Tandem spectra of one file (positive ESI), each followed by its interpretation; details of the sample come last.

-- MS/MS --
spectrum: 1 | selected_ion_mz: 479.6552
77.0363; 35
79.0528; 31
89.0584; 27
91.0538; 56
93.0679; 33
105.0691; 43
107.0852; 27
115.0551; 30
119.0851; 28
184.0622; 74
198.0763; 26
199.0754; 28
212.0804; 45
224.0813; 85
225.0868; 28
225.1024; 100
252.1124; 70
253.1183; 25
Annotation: Low-mass fragments fit 107.0852 C8H11+. Formula: undetermined. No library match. Observed at 6.6 min.

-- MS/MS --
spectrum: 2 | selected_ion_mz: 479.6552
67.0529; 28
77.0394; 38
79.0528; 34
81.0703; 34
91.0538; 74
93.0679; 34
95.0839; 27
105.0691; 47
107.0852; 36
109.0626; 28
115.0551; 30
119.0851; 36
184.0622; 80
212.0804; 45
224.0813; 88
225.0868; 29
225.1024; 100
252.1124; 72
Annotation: Low-mass fragments fit 107.0852 C8H11+, 81.0703 C6H9+. Formula: undetermined. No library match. Observed at 6.6 min.

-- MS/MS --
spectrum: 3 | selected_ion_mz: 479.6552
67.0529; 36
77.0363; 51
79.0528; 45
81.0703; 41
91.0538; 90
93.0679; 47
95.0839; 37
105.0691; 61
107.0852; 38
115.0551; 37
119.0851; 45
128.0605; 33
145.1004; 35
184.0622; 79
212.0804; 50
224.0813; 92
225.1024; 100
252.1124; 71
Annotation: Low-mass fragments fit 107.0852 C8H11+, 81.0703 C6H9+. Formula: undetermined. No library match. Observed at 6.6 min.

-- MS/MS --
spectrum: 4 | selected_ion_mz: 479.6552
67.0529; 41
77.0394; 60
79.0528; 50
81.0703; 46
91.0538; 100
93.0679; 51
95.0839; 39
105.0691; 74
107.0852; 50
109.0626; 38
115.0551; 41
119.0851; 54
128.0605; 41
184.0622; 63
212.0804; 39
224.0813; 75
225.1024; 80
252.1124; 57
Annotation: Low-mass fragments fit 107.0852 C8H11+, 81.0703 C6H9+. Formula: undetermined. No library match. Observed at 6.6 min.

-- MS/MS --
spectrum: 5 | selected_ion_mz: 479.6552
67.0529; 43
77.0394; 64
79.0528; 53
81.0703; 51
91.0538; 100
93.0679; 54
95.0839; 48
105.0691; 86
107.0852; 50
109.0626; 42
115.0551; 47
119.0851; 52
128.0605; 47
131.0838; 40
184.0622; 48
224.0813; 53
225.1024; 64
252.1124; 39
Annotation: Low-mass fragments fit 107.0852 C8H11+, 81.0703 C6H9+. Formula: undetermined. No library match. Observed at 6.7 min.

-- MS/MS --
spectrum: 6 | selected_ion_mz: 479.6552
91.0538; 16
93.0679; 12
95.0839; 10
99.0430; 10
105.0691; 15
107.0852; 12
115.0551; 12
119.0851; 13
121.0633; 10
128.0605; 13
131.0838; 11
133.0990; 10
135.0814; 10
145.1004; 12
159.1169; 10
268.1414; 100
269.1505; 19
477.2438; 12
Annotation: Low-mass fragments fit 159.1169 C12H15+, 107.0852 C8H11+. Formula: undetermined. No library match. Observed at 6.7 min.

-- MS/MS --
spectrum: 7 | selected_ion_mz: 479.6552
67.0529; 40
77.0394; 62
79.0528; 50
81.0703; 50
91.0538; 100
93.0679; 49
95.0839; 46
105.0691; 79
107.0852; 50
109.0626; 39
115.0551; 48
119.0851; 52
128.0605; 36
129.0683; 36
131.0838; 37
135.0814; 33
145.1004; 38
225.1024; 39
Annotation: Low-mass fragments fit 107.0852 C8H11+, 81.0703 C6H9+. Formula: undetermined. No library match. Observed at 6.7 min.

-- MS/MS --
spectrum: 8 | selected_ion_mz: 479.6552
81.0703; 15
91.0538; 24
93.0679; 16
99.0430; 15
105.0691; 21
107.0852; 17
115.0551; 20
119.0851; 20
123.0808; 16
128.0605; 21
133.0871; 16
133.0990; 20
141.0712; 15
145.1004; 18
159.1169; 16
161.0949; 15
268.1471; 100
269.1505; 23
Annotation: Low-mass fragments fit 159.1169 C12H15+, 123.0808 C8H11O+, 107.0852 C8H11+, 81.0703 C6H9+. Formula: undetermined. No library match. Observed at 6.7 min.

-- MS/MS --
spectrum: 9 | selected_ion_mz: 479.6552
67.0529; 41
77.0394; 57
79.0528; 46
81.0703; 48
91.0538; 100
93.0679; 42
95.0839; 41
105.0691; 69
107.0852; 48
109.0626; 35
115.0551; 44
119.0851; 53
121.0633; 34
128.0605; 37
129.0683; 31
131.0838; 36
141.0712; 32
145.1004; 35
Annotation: Low-mass fragments fit 107.0852 C8H11+, 81.0703 C6H9+. Formula: undetermined. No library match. Observed at 6.7 min.

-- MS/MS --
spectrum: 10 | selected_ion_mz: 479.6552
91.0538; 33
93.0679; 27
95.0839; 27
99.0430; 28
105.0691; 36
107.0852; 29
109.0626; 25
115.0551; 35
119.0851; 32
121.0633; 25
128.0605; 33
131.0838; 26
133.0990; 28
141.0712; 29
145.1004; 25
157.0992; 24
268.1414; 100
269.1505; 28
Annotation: Low-mass fragments fit 107.0852 C8H11+. Formula: undetermined. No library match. Observed at 6.7 min.

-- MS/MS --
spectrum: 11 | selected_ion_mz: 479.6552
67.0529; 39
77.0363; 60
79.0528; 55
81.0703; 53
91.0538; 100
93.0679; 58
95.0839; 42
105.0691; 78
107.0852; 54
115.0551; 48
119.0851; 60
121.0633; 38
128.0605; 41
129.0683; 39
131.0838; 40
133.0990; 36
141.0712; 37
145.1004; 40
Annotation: Low-mass fragments fit 107.0852 C8H11+, 81.0703 C6H9+. Formula: undetermined. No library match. Observed at 6.7 min.

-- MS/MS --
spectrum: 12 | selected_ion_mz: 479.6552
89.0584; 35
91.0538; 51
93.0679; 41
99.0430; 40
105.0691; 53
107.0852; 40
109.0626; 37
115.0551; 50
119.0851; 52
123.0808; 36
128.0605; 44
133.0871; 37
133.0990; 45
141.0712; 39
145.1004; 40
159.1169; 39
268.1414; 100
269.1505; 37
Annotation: Low-mass fragments fit 159.1169 C12H15+, 123.0808 C8H11O+, 107.0852 C8H11+. Formula: undetermined. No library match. Observed at 6.7 min.

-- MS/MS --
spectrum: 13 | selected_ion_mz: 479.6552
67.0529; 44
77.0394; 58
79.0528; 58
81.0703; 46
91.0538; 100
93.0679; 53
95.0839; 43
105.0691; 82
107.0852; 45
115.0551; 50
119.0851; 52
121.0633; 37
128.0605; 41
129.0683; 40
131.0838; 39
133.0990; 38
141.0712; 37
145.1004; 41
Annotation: Low-mass fragments fit 107.0852 C8H11+, 81.0703 C6H9+. Formula: undetermined. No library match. Observed at 6.7 min.

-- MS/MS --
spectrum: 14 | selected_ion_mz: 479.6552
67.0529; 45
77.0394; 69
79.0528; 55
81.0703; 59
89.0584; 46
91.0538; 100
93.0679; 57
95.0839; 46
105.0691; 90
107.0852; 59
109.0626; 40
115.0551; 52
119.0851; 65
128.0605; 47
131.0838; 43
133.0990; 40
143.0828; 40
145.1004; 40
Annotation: Low-mass fragments fit 107.0852 C8H11+, 81.0703 C6H9+. Formula: undetermined. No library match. Observed at 6.7 min.

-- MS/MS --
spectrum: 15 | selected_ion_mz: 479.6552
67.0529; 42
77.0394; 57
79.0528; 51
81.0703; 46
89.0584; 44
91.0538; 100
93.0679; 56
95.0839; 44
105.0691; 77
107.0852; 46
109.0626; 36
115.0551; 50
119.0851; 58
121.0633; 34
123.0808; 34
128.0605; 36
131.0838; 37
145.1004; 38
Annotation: Low-mass fragments fit 123.0808 C8H11O+, 107.0852 C8H11+, 81.0703 C6H9+. Formula: undetermined. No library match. Observed at 6.7 min.

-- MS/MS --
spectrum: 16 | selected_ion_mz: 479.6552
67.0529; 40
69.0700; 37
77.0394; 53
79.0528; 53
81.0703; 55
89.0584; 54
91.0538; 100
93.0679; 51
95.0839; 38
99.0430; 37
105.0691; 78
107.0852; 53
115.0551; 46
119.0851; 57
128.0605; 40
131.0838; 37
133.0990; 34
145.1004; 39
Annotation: Low-mass fragments fit 107.0852 C8H11+, 81.0703 C6H9+, 69.0700 C5H9+. Formula: undetermined. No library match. Observed at 6.7 min.

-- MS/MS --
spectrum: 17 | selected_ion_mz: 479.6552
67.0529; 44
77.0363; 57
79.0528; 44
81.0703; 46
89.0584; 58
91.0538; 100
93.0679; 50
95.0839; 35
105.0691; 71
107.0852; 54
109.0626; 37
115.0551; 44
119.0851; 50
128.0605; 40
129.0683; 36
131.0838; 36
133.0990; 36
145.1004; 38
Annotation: Low-mass fragments fit 107.0852 C8H11+, 81.0703 C6H9+. Formula: undetermined. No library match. Observed at 6.7 min.

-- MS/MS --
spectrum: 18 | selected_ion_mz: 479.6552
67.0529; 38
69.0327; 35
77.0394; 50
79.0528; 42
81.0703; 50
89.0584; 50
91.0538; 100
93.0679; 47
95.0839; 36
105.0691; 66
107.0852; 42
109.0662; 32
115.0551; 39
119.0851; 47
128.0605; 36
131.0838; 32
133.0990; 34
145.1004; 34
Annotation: Low-mass fragments fit 107.0852 C8H11+, 81.0703 C6H9+. Formula: undetermined. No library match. Observed at 6.7 min.

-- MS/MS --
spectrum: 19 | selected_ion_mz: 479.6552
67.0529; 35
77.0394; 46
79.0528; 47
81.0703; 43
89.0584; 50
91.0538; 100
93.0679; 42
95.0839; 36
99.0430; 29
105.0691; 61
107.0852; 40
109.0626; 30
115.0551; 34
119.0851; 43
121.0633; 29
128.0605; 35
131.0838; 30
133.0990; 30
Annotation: Low-mass fragments fit 107.0852 C8H11+, 81.0703 C6H9+. Formula: undetermined. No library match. Observed at 6.7 min.

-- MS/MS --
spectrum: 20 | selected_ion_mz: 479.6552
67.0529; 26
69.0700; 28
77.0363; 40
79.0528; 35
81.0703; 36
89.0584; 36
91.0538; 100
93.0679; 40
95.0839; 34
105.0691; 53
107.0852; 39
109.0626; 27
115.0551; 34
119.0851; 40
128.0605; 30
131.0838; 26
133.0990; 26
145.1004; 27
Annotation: Low-mass fragments fit 107.0852 C8H11+, 81.0703 C6H9+, 69.0700 C5H9+. Formula: undetermined. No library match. Observed at 6.8 min.

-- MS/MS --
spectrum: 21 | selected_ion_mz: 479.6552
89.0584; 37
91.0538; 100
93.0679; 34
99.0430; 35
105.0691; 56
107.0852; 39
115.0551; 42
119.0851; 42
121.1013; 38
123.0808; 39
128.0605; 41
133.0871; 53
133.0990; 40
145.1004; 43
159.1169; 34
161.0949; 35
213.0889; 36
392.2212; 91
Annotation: Low-mass fragments fit 159.1169 C12H15+, 123.0808 C8H11O+, 121.1013 C9H13+, 107.0852 C8H11+. Formula: undetermined. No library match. Observed at 6.8 min.

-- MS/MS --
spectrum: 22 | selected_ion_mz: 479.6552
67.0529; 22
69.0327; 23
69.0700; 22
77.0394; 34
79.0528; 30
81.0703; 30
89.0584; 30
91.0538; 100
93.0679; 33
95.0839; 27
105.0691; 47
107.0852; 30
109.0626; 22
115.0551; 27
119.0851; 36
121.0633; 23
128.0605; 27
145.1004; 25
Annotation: Low-mass fragments fit 107.0852 C8H11+, 81.0703 C6H9+, 69.0700 C5H9+. Formula: undetermined. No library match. Observed at 6.8 min.

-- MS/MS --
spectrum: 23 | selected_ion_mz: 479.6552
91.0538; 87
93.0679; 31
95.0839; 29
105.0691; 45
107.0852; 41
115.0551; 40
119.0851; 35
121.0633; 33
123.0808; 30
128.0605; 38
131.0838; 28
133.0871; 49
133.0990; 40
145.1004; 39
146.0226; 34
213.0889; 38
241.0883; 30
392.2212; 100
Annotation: Low-mass fragments fit 123.0808 C8H11O+, 107.0852 C8H11+. Formula: undetermined. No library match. Observed at 6.8 min.

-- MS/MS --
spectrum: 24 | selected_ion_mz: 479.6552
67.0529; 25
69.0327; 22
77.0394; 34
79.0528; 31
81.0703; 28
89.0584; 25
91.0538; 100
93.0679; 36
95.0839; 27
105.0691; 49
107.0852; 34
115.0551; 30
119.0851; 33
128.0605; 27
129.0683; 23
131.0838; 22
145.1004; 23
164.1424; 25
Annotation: Low-mass fragments fit 107.0852 C8H11+, 81.0703 C6H9+. Formula: undetermined. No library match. Observed at 6.8 min.

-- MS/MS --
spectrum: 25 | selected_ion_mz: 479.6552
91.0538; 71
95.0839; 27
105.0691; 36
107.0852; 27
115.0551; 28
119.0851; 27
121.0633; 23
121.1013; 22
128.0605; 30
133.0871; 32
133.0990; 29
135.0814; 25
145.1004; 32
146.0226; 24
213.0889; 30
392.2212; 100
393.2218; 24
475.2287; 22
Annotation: Low-mass fragments fit 121.1013 C9H13+, 107.0852 C8H11+. Formula: undetermined. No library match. Observed at 6.8 min.

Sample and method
Species named by the depositors: Water
This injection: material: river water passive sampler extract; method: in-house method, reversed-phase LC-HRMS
Keywords: Network
